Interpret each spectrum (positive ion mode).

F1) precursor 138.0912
large, > 50 %: 138.0919 [C8H12NO+ (precursor)]
medium, 15–50 %: 121.0879 [C8H11N+•]
small, ≤ 15 %: 94.0649 [C6H8N+ loss of C2H4O] 95.0724 106.0653 [C7H8N+ loss of CH4O] 108.0808 [C7H10N+ loss of CH2O] 109.0883 123.0704 136.0779 136.1088
Assignment: C8H12NO+; most likely C8H11NO as [M+H]+. No structure assigned. This scan alone may not settle the call. It comes off at 9.2 min.

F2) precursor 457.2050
large, > 50 %: 123.0411
medium, 15–50 %: 121.0624 [C6H10NaO+] 137.0575 181.0837 [C8H14NaO3+] 195.0976 197.0789 [C8H14NaO4+] 237.1105 255.1201 [C11H20NaO5+] 267.1207 [C12H20NaO5+] 325.1632 [C15H26NaO6+]
Assignment: C20H34NaO10+; most likely C20H34O10 as [M+Na]+. No structure assigned. It comes off at 9.1 min.

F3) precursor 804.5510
large, > 50 %: 146.9811 [C2H5NaO4P+] 621.4858 745.4824 804.5512 [C44H80NNaO8P+ (precursor)]
medium, 15–50 %: 599.5044 [C39H67O4+] 622.4862 746.4783
small, ≤ 15 %: 123.0424 253.1045 [C11H18NaO5+] 600.5107
Assignment: Likely the lipid PC O-36:5;O (C44H80NO8P, [M+Na]+). It comes off at 9.2 min.

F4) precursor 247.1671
large, > 50 %: 124.0869 [C6H10N3+]
medium, 15–50 %: 148.0870 [C8H10N3+ loss of C4H9N3]
small, ≤ 15 %: 83.0613 107.0607 [C6H7N2+] 125.0893 149.0892 165.1140 [C8H13N4+ loss of C4H6N2] 189.1130
Assignment: Tentative composition C12H19N6+. It comes off at 9.1 min.

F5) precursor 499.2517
large, > 50 %: 123.0420 137.0576 181.0830 [C8H14NaO3+] 195.0991 [C9H16NaO3+] 237.1100
medium, 15–50 %: 197.0797 223.0931 [C10H16NaO4+] 255.1216 [C13H19O5+] 295.1543 [C16H23O5+] 499.2493 [C23H40NaO10+ (precursor)]
Assignment: Tentative composition C23H40NaO10+. This scan alone may not settle the call. It comes off at 9.1 min.

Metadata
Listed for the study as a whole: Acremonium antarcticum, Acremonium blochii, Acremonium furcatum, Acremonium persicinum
Acquired on: impact HD
Preparation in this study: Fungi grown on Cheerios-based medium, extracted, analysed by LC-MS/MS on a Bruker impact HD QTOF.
Medium: Cheerios-based medium
Method: LC-MS/MS, Bruker impact HD
Project: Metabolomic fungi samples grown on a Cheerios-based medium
